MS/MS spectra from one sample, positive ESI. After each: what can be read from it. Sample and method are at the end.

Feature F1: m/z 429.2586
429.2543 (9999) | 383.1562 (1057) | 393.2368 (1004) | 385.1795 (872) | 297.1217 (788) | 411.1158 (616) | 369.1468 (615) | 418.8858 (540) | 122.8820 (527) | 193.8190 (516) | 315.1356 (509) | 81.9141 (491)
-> Composition C21H37N2O7+; not identified further. A better scan would help confirm this. RT 3.8 min.

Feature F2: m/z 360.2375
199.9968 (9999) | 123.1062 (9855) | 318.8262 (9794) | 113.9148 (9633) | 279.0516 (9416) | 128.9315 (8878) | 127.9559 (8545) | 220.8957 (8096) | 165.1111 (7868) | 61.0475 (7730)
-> Composition C18H34NO6+; not identified further. A better scan would help confirm this. RT 4.4 min.

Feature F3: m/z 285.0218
156.0108 (9999) (C6H6NO2S+) | 285.0187 (1042) (C10H10ClN4O2S+ (precursor)) | 108.0439 (1022) (C6H6NO+) | 130.0160 (371) | 174.0209 (215)
-> Likely Sulfachloropyridazine, Nc1ccc(S(=O)(=O)Nc2ccc(Cl)nn2)cc1 (C10H9ClN4O2S, [M+H]+). Confidence 0.89. RT 4.3 min.
Structure candidates for C10H9ClN4O2S [M+H]+, most likely first: Sulfachloropyridazine, Nc1ccc(S(=O)(=O)Nc2ccc(Cl)nn2)cc1: 0.89; Sulfaclozine, Nc1ccc(S(=O)(=O)Nc2cncc(Cl)n2)cc1: 0.04; not listed: 0.07

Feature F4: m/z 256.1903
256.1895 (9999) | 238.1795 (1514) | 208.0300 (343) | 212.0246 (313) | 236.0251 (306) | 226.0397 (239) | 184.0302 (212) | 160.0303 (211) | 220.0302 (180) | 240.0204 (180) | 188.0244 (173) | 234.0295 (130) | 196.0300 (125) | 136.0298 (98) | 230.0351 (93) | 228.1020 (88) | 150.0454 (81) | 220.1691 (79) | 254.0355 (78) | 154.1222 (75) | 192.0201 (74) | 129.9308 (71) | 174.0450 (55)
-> Ion formula probably C14H26NO3+. RT 3.9 min.

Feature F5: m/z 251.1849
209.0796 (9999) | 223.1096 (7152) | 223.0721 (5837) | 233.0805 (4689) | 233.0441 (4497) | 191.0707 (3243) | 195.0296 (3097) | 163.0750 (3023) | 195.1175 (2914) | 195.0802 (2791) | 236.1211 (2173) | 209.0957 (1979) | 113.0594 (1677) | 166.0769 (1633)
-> Ion formula probably C12H27O5+. The call may need more than this one scan. RT 4.2 min.

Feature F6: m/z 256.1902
256.1893 (9999) (C14H26NO3+ (precursor)) | 238.1794 (1474) (C14H24NO2+ loss of H2O) | 208.0293 (249) | 160.0301 (222) | 226.0402 (205) | 236.0251 (204) | 220.0300 (175) | 212.0248 (173) | 184.0304 (135) | 240.0201 (122) | 188.0257 (83) | 174.0463 (67) | 254.0371 (66) | 230.0361 (63) | 220.1701 (61) | 218.1647 (60) | 196.0301 (59) | 150.0465 (58) | 228.1021 (54) | 154.1230 (53) | 134.0152 (52) | 64.0465 (51) | 234.0311 (50)
-> Ion formula probably C14H26NO3+. Confidence 0.65. RT 3.9 min.

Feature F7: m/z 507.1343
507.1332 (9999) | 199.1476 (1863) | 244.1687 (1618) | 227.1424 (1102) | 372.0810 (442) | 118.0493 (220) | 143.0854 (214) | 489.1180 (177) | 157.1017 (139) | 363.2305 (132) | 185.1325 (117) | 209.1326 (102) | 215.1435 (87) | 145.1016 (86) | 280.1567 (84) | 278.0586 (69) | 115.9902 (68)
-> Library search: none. Formula: undetermined. Small ions: 143.0854 C11H11+, 118.0493 C4H8NO3+. RT 4.1 min.

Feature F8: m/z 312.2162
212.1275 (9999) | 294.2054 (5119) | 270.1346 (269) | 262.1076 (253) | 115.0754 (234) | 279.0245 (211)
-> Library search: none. Tentative formulas, best first: C17H30NO4+ (score 0.96, explains 50%). The first would be C17H29NO4 as [M+H]+. Under C17H30NO4+: fragment formulas: 294.2054 C17H28NO3+, 212.1275 C11H18NO3+. Losses from the precursor: H2O to 294.2054. RT 4.1 min.

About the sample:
Instrument: LTQ Orbitrap Elite
Sample metadata: method: positive mode DDA LC-MS/MS, LTQ Orbitrap Elite; run type: standard
Title: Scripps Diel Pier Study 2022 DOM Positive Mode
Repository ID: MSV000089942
